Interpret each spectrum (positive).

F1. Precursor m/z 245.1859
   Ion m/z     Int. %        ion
   187.096          4
   180.915          1
   162.948          2
   144.938          4
   142.033          1
   132.102          2
   113.035          6 C4H5N2O2+
    87.100          2
    86.097        100  C5H12N+
    85.029         31  C4H5O2+
    84.082          2
    70.066          2
    69.070          6    C5H9+
    60.081          2
Annotation: [M+H]+ of C12H24N2O3; a weak lead is Leucylleucine, CC(C)CC(N)C(=O)NC(CC(C)C)C(=O)O or something close to it. Likely class: Carboxylic acids and derivatives.
Ranked candidates for C12H24N2O3 [M+H]+: 55% Leucylleucine, CC(C)CC(N)C(=O)NC(CC(C)C)C(=O)O | 5% H-Leu-Ile-OH, CCC(C)C(NC(=O)C(N)CC(C)C)C(=O)O | 4% H-Ile-Leu-OH, CCC(C)C(N)C(=O)NC(CC(C)C)C(=O)O | 3% Isoleucylisoleucine, CCC(C)C(N)C(=O)NC(C(=O)O)C(C)CC | 33% not listed

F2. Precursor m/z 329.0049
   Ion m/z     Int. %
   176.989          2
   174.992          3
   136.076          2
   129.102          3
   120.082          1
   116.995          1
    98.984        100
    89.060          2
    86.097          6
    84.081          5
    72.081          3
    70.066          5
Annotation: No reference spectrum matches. Ranked ion formulas (unconfirmed): C12H10O9P+ (44% of fragment height). Fragments with one fitting formula: 86.097 C5H12N+, 84.081 C5H10N+, 70.066 C4H8N+.

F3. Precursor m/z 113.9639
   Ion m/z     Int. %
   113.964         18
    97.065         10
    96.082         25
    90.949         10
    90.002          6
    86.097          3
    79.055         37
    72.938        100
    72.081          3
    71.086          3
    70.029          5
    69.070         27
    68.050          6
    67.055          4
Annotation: Likely iron adduct ion: FeC2H4NO+.

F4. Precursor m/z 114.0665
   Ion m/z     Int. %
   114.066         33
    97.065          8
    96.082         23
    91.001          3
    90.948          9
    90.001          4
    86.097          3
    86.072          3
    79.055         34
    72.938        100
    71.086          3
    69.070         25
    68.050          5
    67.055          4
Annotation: Ion formula C4H8N3O+; adduct and structure open.

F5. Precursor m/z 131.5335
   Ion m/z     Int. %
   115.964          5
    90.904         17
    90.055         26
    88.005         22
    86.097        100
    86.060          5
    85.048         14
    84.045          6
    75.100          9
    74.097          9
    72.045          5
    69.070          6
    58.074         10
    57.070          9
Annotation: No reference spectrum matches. No confident formula.

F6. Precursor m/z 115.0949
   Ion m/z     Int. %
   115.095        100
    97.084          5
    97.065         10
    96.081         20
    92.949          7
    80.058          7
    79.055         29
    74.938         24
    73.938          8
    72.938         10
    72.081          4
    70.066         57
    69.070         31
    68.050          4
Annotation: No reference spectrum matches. No confident formula.

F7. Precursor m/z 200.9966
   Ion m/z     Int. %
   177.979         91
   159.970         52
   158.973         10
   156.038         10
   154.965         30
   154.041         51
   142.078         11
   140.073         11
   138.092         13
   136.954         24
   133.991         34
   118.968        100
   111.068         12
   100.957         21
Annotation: Likely inorganic or metal-containing ion.

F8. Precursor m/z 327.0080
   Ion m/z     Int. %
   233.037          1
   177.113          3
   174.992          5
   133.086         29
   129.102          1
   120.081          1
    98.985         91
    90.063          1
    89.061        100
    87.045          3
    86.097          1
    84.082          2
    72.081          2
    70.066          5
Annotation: Ion formula C9H19Cl3O4P+; adduct and structure open. A better scan would help confirm this.

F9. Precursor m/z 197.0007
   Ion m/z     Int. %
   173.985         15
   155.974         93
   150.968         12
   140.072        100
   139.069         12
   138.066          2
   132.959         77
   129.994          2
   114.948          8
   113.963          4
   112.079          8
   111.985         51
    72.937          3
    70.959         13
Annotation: Likely inorganic or metal-containing ion.

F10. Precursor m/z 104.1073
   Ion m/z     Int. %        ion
   104.108        100 C5H14NO+ (precursor)
    95.050          3
    87.045          1
    86.061          1
    77.039          1
    60.958          1
    60.081         18 C3H10N+ protonated trimethylamine
    58.066          5 C3H8N+ dimethyliminium
    53.039          1    C4H5+
Annotation: [M]+ of C5H14NO, probably Choline, C[N+](C)(C)CCO.
Ranked candidates for C5H14NO [M]+: 90% Choline, C[N+](C)(C)CCO | 10% not listed

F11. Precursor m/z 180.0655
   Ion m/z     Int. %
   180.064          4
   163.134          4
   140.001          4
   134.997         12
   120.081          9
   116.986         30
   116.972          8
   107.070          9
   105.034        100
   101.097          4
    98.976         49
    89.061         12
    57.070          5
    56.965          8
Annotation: Ion formula C9H10NO3+; adduct and structure open.

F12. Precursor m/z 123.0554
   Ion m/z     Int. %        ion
   123.055        100 C6H7N2O+ (precursor)
   106.029          1  C6H4NO+
   100.025          1
    96.045          4  C5H6NO+
    95.086          1
    95.050          1
    82.014          1
    81.070          1
    80.050         11   C5H6N+
    79.055          1
    79.018          1   C5H3O+
    78.034          1   C5H4N+
    70.013          1
    67.055          1    C5H7+
Annotation: [M+H]+ of C6H6N2O, probably Nicotinamide, NC(=O)c1cccnc1.
Ranked candidates for C6H6N2O [M+H]+: 79% Nicotinamide, NC(=O)c1cccnc1 | 21% not listed

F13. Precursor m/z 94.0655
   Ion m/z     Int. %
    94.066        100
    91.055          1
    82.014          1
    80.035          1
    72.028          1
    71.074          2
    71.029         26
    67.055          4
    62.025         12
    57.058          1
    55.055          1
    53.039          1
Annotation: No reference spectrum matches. No confident formula. Neutral losses: HCN to 67.055. Fragments with one fitting formula: 67.055 C5H7+.

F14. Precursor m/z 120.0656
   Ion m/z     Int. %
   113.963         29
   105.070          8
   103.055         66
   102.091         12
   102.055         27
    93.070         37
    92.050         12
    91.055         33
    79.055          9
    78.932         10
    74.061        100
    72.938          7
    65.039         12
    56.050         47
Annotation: [M+H]+ of C4H9NO3, probably threonine, CC(O)C(N)C(=O)O.

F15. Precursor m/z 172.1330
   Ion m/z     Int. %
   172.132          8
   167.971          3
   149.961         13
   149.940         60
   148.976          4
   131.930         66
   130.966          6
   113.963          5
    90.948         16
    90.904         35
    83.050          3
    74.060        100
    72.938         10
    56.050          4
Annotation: [M+H]+ of C9H17NO2; a weak lead is CC1(C)CC(=O)CC(C)(C)N1O or something close to it. Much of the strong signal is not assigned to this ion.

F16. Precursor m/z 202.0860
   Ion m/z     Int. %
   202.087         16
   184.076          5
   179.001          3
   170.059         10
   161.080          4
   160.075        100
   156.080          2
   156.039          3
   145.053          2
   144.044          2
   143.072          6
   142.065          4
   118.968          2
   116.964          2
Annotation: Tentative composition C12H12NO2+. The call may need more than this one scan.

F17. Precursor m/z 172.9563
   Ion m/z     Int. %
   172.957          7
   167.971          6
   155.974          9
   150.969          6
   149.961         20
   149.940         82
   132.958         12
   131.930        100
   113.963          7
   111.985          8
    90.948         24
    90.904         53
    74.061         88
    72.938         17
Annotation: Likely inorganic or metal-containing ion.

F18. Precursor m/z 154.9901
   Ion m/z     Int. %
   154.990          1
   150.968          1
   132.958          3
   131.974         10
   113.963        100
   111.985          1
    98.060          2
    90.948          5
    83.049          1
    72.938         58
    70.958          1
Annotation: Likely inorganic or metal-containing ion.

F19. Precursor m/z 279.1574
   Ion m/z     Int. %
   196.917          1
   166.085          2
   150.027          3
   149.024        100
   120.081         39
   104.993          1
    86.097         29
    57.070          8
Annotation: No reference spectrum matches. No confident formula. Fragments with one fitting formula: 120.081 C8H10N+, 86.097 C5H12N+, 57.070 C4H9+. Commonly read as 120.081 (phenylalanine immonium), 86.097 (leucine or isoleucine immonium), though other structures fit.

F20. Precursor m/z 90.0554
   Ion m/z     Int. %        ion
    90.055          8 C3H8NO2+ (precursor)
    87.005         10
    77.999         13
    73.085          1
    73.048          8
    72.938          4
    72.081         38
    72.045        100  C3H6NO+
    70.066          2
    65.039          2
    56.966          2
    55.935          1
Annotation: Ion C3H8NO2+, likely [M+H]+ of C3H7NO2; structure open.
Ranked candidates for C3H7NO2 [M+H]+: 23% Alanine, CC(N)C(=O)O | 4% 1-amino-1-hydroxypropan-2-one, CC(=O)C(N)O | 73% not listed

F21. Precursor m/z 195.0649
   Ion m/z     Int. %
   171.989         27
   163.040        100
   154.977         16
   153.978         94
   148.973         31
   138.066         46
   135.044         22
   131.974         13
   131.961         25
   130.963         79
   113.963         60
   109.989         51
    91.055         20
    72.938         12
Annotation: [M+H]+ of C10H10O4; best candidate, uncertain: Dimethyl phthalate, COC(=O)c1ccccc1C(=O)OC. Much of the strong signal is not assigned to this ion.

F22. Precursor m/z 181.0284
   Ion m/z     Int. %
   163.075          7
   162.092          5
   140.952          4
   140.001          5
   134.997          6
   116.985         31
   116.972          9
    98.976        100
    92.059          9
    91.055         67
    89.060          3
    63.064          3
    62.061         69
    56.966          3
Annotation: Likely inorganic or metal-containing ion. A better scan would help confirm this.

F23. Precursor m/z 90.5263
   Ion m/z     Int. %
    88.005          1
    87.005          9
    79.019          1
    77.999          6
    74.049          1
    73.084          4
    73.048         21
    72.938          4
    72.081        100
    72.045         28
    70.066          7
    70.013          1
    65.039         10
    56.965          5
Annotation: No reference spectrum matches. No confident formula.

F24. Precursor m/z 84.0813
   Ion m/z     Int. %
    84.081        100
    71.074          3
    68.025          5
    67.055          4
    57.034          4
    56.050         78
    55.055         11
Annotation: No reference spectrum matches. No confident formula. Neutral losses: C2H4 to 56.050. Fragments with one fitting formula: 67.055 C5H7+, 56.050 C3H6N+, 55.055 C4H7+.

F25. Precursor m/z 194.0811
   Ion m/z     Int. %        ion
   188.926          9
   171.990         14
   170.915          8
   163.040         33  C9H7O3+
   153.978         39
   148.973         14
   138.066         13
   135.044         43  C8H7O2+
   130.963         34
   111.968         14
   109.989         25
    91.055        100    C7H7+
    76.040         57 C2H6NO2+
    58.066         11   C3H8N+
Annotation: [M+H]+ of C10H11NO3; a weak lead is Phenylacetylglycine, O=C(O)CNC(=O)Cc1ccccc1 or something close to it.
Ranked candidates for C10H11NO3 [M+H]+: 44% Phenylacetylglycine, O=C(O)CNC(=O)Cc1ccccc1 | 56% not listed

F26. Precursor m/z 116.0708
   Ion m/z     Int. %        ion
   116.071         33 C5H10NO2+ (precursor)
   100.076          9
    98.985          2
    92.949          8
    88.076          3
    74.938         37
    74.097         18
    72.045          7  C3H6NO+
    71.069          2
    70.066        100 C4H8N+ pyrrolinium (proline/pyrrolidine immonium)
    69.070          2
    67.935          3
    60.045         59  C2H6NO+
    57.070         16    C4H9+
Annotation: [M+H]+ of C5H9NO2, probably Proline, O=C(O)C1CCCN1.
Ranked candidates for C5H9NO2 [M+H]+: 76% Proline, O=C(O)C1CCCN1 | 3% 2-(prop-1-enylamino)acetic acid, CC=CNCC(=O)O | 21% not listed

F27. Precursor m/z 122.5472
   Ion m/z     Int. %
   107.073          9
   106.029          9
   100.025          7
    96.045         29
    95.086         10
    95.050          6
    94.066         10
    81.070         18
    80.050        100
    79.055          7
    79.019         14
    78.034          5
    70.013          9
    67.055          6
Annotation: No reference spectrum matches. No confident formula.

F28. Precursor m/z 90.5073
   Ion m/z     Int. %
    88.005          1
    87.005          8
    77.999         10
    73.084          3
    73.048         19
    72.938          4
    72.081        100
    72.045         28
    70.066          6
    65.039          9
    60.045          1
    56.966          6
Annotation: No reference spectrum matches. No confident formula.

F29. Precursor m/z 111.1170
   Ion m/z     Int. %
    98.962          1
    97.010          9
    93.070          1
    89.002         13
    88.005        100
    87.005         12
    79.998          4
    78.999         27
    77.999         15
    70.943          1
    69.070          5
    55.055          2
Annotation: Tentative composition C8H15+. The call may need more than this one scan. Much of the strong signal is not assigned to this ion.

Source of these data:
Species named by the depositors: Rattus norvegicus
Mass spectrometer: Thermo Q Exactive HF-X Orbitrap
Method: positive ion mode, reversed phase HSS T3
Sample: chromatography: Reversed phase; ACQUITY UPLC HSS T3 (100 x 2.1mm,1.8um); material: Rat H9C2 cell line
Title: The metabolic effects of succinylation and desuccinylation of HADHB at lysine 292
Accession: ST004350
